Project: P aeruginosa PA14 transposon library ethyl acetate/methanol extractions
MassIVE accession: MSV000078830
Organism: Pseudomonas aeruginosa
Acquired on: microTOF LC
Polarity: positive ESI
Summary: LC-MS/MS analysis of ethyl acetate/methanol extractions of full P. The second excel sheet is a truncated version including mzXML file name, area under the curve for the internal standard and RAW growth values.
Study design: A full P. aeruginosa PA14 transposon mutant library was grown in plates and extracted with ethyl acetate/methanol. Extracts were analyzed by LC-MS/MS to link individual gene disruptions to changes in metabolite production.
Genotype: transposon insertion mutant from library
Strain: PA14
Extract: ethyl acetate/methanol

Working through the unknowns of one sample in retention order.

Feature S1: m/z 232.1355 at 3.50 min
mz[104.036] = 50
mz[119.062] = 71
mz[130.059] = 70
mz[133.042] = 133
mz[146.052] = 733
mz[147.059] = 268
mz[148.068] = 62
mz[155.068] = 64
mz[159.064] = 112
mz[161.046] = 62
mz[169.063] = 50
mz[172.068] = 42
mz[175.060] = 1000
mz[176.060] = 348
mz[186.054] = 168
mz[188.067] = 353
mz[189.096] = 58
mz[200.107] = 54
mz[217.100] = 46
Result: Ion formula probably C14H18NO2+. A better scan would help confirm this. Much of the strong signal is not assigned to this ion.

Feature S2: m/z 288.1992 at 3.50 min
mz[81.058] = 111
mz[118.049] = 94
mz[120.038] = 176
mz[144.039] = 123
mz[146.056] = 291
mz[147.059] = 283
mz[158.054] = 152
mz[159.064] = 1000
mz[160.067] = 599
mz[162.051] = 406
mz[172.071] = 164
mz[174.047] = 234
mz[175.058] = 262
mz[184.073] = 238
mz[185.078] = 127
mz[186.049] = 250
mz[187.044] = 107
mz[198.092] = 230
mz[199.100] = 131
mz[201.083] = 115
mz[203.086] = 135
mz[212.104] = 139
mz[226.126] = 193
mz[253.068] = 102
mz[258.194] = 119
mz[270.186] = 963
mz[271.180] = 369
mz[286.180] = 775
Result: Ion formula probably C18H26NO2+. A better scan would help confirm this. Much of the strong signal is not assigned to this ion.

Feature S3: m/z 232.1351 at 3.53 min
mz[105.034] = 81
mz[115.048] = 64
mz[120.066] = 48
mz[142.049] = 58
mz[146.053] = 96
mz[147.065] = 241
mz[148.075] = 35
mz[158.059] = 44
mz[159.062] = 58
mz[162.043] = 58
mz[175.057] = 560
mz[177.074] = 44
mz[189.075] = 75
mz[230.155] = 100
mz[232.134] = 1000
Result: Ion formula probably C14H18NO2+. A better scan would help confirm this.

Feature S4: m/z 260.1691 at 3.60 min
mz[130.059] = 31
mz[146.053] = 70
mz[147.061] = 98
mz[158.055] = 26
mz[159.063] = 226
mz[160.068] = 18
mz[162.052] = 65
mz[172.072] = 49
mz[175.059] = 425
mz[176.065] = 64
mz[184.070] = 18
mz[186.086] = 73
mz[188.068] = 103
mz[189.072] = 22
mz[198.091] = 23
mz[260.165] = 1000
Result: Probably not a sample metabolite as such: calcium adduct ion, CaC15H26N+. A better scan would help confirm this. Estimated probability 0.69.

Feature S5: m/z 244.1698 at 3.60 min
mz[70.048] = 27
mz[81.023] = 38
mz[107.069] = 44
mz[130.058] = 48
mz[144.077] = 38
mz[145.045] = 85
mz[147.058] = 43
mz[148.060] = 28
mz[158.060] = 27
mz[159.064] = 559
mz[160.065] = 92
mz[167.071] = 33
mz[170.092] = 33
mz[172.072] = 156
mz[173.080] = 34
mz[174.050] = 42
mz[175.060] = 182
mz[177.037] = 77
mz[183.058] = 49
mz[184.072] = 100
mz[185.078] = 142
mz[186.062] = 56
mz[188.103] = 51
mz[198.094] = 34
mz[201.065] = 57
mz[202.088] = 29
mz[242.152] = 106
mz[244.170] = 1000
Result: Ion formula probably C16H22NO+.

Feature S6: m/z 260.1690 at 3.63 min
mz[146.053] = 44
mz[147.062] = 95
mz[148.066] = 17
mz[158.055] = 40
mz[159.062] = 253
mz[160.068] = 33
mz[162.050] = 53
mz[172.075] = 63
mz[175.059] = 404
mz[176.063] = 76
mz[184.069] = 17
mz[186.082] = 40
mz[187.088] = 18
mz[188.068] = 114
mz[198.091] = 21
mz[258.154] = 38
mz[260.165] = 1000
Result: Probably not a sample metabolite as such: calcium adduct ion, CaC15H26N+. A better scan would help confirm this. Estimated probability 0.69.

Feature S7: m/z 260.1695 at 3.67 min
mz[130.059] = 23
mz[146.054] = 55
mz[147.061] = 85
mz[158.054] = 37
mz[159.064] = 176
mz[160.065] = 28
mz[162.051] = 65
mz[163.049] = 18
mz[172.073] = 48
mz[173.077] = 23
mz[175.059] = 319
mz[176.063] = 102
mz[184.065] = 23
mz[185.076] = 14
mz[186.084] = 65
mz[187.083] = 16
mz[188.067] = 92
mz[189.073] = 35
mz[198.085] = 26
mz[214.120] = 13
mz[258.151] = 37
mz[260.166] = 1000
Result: Probably not a sample metabolite as such: calcium adduct ion, CaC15H26N+. A better scan would help confirm this. Estimated probability 0.67.

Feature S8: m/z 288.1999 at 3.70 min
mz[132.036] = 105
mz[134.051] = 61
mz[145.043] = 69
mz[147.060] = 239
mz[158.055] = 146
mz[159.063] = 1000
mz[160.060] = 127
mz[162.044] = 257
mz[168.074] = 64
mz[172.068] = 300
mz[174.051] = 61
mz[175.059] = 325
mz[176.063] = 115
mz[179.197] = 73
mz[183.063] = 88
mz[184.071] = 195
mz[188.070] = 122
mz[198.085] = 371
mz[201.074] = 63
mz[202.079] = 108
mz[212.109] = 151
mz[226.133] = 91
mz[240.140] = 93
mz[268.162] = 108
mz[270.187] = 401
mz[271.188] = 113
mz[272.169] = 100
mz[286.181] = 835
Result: Ion formula probably C18H26NO2+. A better scan would help confirm this.

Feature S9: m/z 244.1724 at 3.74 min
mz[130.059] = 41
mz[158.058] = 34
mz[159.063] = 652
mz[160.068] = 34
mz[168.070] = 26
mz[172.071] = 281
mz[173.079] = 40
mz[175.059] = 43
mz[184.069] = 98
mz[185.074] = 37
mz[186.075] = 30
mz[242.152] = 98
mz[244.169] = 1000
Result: Ion formula probably C16H22NO+. A better scan would help confirm this.

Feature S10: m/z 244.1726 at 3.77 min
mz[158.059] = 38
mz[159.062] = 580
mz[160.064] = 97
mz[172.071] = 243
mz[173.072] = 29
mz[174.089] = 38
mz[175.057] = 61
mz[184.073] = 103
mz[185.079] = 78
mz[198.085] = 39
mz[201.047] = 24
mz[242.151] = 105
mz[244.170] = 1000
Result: Ion formula probably C16H22NO+. A better scan would help confirm this. Much of the strong signal is not assigned to this ion.

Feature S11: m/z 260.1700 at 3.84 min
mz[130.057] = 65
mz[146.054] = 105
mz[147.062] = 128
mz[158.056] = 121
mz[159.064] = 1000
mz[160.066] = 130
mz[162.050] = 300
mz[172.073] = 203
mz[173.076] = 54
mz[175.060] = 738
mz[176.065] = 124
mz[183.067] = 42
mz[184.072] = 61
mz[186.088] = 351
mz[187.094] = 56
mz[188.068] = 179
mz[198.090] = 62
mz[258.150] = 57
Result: Probably not a sample metabolite as such: calcium adduct ion, CaC15H26N+. Estimated probability 0.70.

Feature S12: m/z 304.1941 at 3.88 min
mz[109.090] = 71
mz[123.039] = 57
mz[134.058] = 66 C8H8NO+
mz[145.051] = 53
mz[146.058] = 55 C9H8NO+
mz[148.060] = 62
mz[158.059] = 185 C10H8NO+
mz[159.067] = 169
mz[172.074] = 110
mz[175.060] = 116
mz[183.067] = 107
mz[184.077] = 173
mz[186.052] = 169
mz[187.056] = 68
mz[188.062] = 68
mz[189.075] = 87
mz[198.104] = 55
mz[201.065] = 73
mz[204.178] = 62
mz[212.095] = 62
mz[217.062] = 84
mz[224.077] = 57
mz[226.114] = 116
mz[227.131] = 78
mz[286.181] = 1000 C18H24NO2+ (H2O lost)
mz[287.181] = 123
mz[288.166] = 71
mz[302.174] = 146
Result: Ion formula probably C18H26NO3+. Likely class: Quinolines and derivatives. A better scan would help confirm this. Estimated probability 0.90.

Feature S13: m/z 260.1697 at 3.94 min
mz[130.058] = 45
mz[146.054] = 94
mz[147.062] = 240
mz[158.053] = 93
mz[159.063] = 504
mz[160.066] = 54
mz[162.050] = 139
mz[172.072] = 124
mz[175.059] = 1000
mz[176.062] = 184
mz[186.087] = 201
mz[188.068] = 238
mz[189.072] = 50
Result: Probably not a sample metabolite as such: calcium adduct ion, CaC15H26N+. Estimated probability 0.82.

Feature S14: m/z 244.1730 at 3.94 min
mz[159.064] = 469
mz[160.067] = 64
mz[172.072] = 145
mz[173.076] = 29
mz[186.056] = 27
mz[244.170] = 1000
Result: Ion formula probably C16H22NO+. A better scan would help confirm this.

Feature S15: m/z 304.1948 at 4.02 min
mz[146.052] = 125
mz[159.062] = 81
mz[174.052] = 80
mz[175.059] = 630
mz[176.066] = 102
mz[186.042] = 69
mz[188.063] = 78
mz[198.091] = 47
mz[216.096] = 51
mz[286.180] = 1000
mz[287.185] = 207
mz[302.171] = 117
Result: Ion formula probably C18H26NO3+. A better scan would help confirm this.

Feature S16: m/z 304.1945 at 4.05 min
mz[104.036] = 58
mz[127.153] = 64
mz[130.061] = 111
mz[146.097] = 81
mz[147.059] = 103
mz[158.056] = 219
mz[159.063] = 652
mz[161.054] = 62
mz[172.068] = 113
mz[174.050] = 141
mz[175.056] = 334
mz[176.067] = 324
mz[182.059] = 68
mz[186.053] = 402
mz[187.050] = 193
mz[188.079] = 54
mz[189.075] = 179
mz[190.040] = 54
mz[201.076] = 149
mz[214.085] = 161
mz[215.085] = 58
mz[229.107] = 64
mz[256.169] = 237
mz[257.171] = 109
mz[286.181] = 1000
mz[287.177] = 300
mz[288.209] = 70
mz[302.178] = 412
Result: Ion formula probably C18H26NO3+. A better scan would help confirm this. Much of the strong signal is not assigned to this ion.

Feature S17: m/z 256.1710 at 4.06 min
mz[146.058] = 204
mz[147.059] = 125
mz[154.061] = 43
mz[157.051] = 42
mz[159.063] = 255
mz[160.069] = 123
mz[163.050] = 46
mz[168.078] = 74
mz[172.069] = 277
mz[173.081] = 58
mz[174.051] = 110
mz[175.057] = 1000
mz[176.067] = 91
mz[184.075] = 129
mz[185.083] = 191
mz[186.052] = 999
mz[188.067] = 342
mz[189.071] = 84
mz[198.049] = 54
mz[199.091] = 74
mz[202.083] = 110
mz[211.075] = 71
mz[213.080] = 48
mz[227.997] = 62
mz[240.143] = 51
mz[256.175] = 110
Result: Ion formula probably C17H22NO+. A better scan would help confirm this. Much of the strong signal is not assigned to this ion.

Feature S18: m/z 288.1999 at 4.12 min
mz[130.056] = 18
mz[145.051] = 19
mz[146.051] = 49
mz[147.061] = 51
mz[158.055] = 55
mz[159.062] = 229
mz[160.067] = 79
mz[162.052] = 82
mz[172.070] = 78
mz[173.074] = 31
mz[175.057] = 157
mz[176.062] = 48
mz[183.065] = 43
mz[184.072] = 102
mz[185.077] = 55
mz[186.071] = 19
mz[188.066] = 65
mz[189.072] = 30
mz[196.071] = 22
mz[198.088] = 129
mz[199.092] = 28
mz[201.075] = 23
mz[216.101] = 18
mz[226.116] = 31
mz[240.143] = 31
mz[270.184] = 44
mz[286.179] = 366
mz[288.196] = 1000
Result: Ion formula probably C18H26NO2+. A better scan would help confirm this.

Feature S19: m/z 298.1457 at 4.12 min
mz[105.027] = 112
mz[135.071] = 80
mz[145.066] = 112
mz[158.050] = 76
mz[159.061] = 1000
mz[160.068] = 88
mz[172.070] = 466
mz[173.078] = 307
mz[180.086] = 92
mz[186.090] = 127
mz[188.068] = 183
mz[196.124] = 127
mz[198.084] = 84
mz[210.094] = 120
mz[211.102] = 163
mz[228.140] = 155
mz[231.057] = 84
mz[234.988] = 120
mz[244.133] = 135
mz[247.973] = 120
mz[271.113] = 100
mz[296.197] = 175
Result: Ion formula probably C18H20NO3+. A better scan would help confirm this.
